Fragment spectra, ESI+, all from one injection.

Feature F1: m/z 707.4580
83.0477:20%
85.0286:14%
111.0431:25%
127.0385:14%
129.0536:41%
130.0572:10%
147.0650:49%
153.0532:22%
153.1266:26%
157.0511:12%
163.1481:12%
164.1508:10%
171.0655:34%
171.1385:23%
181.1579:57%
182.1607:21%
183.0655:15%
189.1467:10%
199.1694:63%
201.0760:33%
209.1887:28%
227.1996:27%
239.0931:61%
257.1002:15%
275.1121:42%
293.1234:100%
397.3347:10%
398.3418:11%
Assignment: Tentatively CCCCCCCCCC(CC(=O)O)OC(=O)CC(CCCCCCCCC)OC1OC(C)C(O)C(O)C1OC1OC(C)C(O)C(O)C1O or a related isomer (C36H66O13, [M+H]+). Estimated probability 0.51. Eluted at 495 s.
Fragment ions: m/z 293.1234 C12H21O8+ | m/z 275.1121 C12H19O7+ | m/z 257.1002 C12H17O6+ | m/z 227.1996 C14H27O2+ | m/z 209.1887 C14H25O+ | m/z 201.0760 C9H13O5+ | m/z 199.1694 C12H23O2+ | m/z 183.0655 C9H11O4+ | m/z 181.1579 C12H21O+ | m/z 171.1385 C10H19O2+ | m/z 171.0655 C8H11O4+ | m/z 163.1481 C12H19+ | m/z 153.1266 C10H17O+ | m/z 147.0650 C6H11O4+ | m/z 129.0536 C6H9O3+ | m/z 127.0385 C6H7O3+ | m/z 111.0431 C6H7O2+ | m/z 85.0286 C4H5O2+
Candidates for C36H66O13 [M+H]+, with the chance of each: CCCCCCCCCC(CC(=O)O)OC(=O)CC(CCCCCCCCC)OC1OC(C)C(O)C(O)C1OC1OC(C)C(O)C(O)C1O: 14% | something else: 86%

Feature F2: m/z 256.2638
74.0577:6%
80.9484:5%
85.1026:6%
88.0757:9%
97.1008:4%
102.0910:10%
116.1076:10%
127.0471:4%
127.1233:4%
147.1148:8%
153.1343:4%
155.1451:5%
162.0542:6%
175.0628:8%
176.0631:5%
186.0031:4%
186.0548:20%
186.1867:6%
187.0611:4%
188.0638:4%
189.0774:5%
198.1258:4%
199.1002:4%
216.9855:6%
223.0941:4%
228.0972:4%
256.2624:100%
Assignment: Best ion formula, uncertain: C16H34NO+. Eluted at 496 s.

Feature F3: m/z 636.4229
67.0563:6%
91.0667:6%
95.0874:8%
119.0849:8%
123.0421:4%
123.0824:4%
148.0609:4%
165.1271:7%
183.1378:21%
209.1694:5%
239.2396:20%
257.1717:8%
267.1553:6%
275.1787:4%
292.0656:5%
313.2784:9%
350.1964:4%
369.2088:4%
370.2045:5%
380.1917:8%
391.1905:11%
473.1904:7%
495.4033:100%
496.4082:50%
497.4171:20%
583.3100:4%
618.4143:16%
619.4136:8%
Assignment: Likely the lipid PE 27:1;O (C32H62NO9P, [M+H]+). Estimated probability 0.74. Eluted at 497 s.
Fragment ions: m/z 618.4143 C32H61NO8P+ (loss of H2O) | m/z 497.4171 C30H57O5+ (loss of C2H6NO4P) | m/z 495.4033 C30H55O5+ (loss of C2H8NO4P) | m/z 275.1787 C21H23+ | m/z 183.1378 C11H19O2+ | m/z 165.1271 C11H17O+ | m/z 148.0609 C5H10NO4+ | m/z 119.0849 C9H11+

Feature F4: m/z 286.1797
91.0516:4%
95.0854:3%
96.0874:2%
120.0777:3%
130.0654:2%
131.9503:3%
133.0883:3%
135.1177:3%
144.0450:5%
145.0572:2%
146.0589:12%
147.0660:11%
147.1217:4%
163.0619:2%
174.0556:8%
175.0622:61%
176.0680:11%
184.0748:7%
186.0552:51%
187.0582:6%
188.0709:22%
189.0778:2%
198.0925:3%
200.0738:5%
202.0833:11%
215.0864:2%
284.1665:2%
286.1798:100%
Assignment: Ion C18H24NO2+, likely [M+H]+ of C18H23NO2; structure open. A better scan would help confirm this. Estimated probability 0.75. Eluted at 499 s.
Fragment ions: m/z 286.1798 precursor | m/z 188.0709 C11H10NO2+ (loss of C7H14) | m/z 186.0552 C11H8NO2+ (loss of C7H16) | m/z 184.0748 C12H10NO+ (loss of C6H14O) | m/z 175.0622 C10H9NO2+• | m/z 146.0589 C9H8NO+ (loss of C9H16O) | m/z 144.0450 C9H6NO+ (loss of C9H18O) | m/z 95.0854 C7H11+ (loss of C11H13NO2)
Candidates for C18H23NO2 [M+H]+, with the chance of each: 1-hydroxy-2-(non-1-en-1-yl)quinolin-4-one, CCCCCCCC=Cc1cc(=O)c2ccccc2n1O: 11% | 3-(3-cyclohexylpropyl)-4-hydroxy-1H-quinolin-2-one, O=c1[nH]c2ccccc2c(O)c1CCCC1CCCCC1: 4% | something else: 85%

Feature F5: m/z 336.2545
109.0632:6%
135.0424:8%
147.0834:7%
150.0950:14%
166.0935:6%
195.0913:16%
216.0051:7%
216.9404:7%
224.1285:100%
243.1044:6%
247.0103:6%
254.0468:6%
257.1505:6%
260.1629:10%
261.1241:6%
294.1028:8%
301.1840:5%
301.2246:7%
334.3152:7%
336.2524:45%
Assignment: Ion formula C20H34NO3+; adduct and structure open. A better scan would help confirm this. Estimated probability 0.91. Eluted at 505 s.
Fragment ions: m/z 336.2524 precursor | m/z 224.1285 C12H18NO3+ (loss of C8H16)

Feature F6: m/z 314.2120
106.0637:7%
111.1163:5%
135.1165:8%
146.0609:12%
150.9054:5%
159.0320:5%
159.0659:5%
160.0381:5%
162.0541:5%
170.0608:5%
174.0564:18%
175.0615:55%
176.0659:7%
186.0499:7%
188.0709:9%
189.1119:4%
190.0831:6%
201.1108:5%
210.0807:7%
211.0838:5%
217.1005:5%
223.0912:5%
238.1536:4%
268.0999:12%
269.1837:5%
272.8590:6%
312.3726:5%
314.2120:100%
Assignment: Best ion formula, uncertain: C20H28NO2+. Eluted at 510 s.

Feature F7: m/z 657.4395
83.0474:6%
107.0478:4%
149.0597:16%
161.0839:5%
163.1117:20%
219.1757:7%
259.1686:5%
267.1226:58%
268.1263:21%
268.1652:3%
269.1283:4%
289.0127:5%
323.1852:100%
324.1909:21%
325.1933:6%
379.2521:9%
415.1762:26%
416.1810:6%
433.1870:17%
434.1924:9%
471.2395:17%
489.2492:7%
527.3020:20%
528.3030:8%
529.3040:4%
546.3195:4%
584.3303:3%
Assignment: Tentatively CC(C)(C)c1cc(CCC(=O)OCC(CO)(CO)COC(=O)CCc2cc(C(C)(C)C)c(O)c(C(C)(C)C)c2)cc(C(C)(C)C)c1O (C39H60O8, [M+H]+). Class: Benzene and substituted derivatives. Estimated probability 0.63. Eluted at 513 s.
Fragment ions: m/z 489.2492 C27H37O8+ (loss of C12H24) | m/z 433.1870 C23H29O8+ | m/z 415.1762 C23H27O7+ | m/z 323.1852 C18H27O5+ | m/z 267.1226 C14H19O5+ | m/z 259.1686 C17H23O2+ | m/z 163.1117 C11H15O+ | m/z 149.0597 C9H9O2+
Candidates for C39H60O8 [M+H]+, with the chance of each: CC(C)(C)c1cc(CCC(=O)OCC(CO)(CO)COC(=O)CCc2cc(C(C)(C)C)c(O)c(C(C)(C)C)c2)cc(C(C)(C)C)c1O: 63% | CC(C)(C)c1cc(CCC(=O)OCC(C)(COC(=O)CCc2cc(C(C)(C)C)c(O)c(C(C)(C)C)c2)C(O)O)cc(C(C)(C)C)c1O: 7% | something else: 30%

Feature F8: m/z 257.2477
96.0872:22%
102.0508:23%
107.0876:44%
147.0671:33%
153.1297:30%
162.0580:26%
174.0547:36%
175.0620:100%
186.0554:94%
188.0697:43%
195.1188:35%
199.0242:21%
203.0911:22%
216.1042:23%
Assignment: Best ion formula, uncertain: C16H33O2+. A better scan would help confirm this. Some main peaks are unassigned, so the spectrum may be mixed. Eluted at 539 s.

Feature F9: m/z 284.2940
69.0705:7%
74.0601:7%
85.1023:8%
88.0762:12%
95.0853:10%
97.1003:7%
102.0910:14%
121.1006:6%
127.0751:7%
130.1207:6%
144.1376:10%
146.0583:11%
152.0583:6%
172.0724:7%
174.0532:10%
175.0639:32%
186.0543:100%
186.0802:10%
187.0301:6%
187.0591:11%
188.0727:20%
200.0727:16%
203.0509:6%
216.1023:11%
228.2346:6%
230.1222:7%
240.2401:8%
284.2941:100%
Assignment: Best ion formula, uncertain: C18H38NO+. Some main peaks are unassigned, so the spectrum may be mixed. Eluted at 552 s.

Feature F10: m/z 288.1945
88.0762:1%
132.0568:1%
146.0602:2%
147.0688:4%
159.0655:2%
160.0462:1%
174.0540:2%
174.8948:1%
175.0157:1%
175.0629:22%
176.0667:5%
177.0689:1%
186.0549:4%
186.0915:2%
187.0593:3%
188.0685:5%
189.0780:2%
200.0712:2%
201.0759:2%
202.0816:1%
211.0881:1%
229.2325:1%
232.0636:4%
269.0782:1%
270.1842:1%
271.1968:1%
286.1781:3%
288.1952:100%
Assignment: Ion formula C18H26NO2+; adduct and structure open. A better scan would help confirm this. Eluted at 571 s.

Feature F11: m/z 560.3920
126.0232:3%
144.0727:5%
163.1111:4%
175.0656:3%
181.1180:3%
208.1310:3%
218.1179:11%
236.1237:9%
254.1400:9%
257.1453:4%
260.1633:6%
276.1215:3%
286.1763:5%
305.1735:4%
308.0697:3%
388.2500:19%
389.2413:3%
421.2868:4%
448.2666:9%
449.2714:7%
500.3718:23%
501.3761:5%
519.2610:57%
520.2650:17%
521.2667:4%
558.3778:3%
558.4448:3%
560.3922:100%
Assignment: Best ion formula, uncertain: C31H55NNaO6+. A better scan would help confirm this. Eluted at 588 s.

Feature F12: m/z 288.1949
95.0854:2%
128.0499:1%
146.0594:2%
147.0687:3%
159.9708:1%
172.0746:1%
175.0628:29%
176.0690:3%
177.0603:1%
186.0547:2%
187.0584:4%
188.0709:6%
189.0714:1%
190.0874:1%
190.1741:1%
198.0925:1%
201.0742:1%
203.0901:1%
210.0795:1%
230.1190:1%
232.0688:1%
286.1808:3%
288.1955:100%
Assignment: Ion formula C18H26NO2+; adduct and structure open. A better scan would help confirm this. Estimated probability 0.94. Eluted at 594 s.
Fragment ions: m/z 288.1955 precursor | m/z 188.0709 C11H10NO2+ (loss of C7H16) | m/z 175.0628 C10H9NO2+• | m/z 146.0594 C9H8NO+ (loss of C9H18O) | m/z 95.0854 C7H11+ (loss of C11H15NO2)

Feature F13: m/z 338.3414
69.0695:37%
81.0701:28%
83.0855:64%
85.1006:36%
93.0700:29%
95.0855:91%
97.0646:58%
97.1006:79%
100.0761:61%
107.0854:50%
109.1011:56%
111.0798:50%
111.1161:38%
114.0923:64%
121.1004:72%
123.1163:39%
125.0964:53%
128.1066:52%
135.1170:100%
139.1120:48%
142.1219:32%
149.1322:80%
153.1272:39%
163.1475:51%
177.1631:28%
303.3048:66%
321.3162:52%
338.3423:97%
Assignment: Ion C22H44NO+, likely [M+H]+ of C22H43NO; structure open. Class: Fatty Acyls. Estimated probability 0.96. Eluted at 598 s.
Fragment ions: m/z 338.3423 precursor | m/z 303.3048 C22H39+ (loss of H2O + NH3) | m/z 177.1631 C13H21+ (loss of C9H23NO) | m/z 163.1475 C12H19+ (loss of C10H25NO) | m/z 153.1272 C10H17O+ (loss of C12H27N) | m/z 149.1322 C11H17+ (loss of C11H27NO) | m/z 142.1219 C8H16NO+ (loss of C14H28) | m/z 139.1120 C9H15O+ (loss of C13H29N) | m/z 135.1170 C10H15+ | m/z 128.1066 C7H14NO+ | m/z 125.0964 C8H13O+ | m/z 123.1163 C9H15+ | m/z 121.1004 C9H13+ | m/z 111.1161 C8H15+ | m/z 111.0798 C7H11O+ | m/z 109.1011 C8H13+ | m/z 107.0854 C8H11+ | m/z 100.0761 C5H10NO+ | m/z 97.1006 C7H13+ | m/z 97.0646 C6H9O+ | m/z 95.0855 C7H11+ | m/z 93.0700 C7H9+ | m/z 85.1006 C6H13+ | m/z 83.0855 C6H11+ | m/z 81.0701 C6H9+ | m/z 69.0695 C5H9+

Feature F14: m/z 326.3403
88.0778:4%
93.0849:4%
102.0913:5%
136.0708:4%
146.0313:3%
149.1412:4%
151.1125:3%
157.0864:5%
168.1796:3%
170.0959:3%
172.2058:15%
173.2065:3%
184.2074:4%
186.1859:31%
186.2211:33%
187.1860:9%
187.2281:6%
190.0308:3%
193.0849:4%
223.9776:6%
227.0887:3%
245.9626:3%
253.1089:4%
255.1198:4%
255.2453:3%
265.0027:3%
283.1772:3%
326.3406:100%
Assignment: Best ion formula, uncertain: C21H44NO+. Eluted at 603 s.

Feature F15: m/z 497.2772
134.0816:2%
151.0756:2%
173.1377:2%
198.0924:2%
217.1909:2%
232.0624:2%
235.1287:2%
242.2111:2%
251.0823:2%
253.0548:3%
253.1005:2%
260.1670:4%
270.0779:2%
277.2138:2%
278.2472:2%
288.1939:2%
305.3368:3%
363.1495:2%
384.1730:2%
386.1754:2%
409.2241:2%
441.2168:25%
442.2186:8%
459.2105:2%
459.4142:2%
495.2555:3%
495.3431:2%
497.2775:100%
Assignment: Tentatively Cc1c(C)c(S(=O)(=O)NC(N)=NCCCC(N)C(=O)OC(C)(C)C)c(C)c2c1OC(C)(C)CC2 (C24H40N4O5S, [M+H]+). A better scan would help confirm this. Estimated probability 0.64. Eluted at 606 s.
Fragment ions: m/z 497.2775 precursor | m/z 441.2168 C20H33N4O5S+ (loss of C4H8) | m/z 409.2241 C20H33N4O3S+ (loss of C4H8O2) | m/z 386.1754 C17H28N3O5S+ (loss of C7H13N) | m/z 384.1730 C21H26N3O2S+ (loss of C3H15NO3) | m/z 278.2472 C18H32NO+ | m/z 270.0779 C12H16NO4S+ | m/z 260.1670 C13H26NO2S+ | m/z 242.2111 C14H28NO2+ | m/z 235.1287 C9H19N2O5+ | m/z 217.1909 C11H25N2O2+ | m/z 151.0756 C9H11O2+ | m/z 134.0816 C5H12NO3+
Candidates for C24H40N4O5S [M+H]+, with the chance of each: Cc1c(C)c(S(=O)(=O)NC(N)=NCCCC(N)C(=O)OC(C)(C)C)c(C)c2c1OC(C)(C)CC2: 64% | something else: 36%

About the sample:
Species: Pseudomonas aeruginosa
MS platform: impact
Setting: static 24-well plate, 37 C
Strain: PAO1
Time: 72 h
Medium: LB
Title: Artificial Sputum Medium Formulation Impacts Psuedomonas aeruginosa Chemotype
Tags: artificial sputum medium, ASM, Biofilm
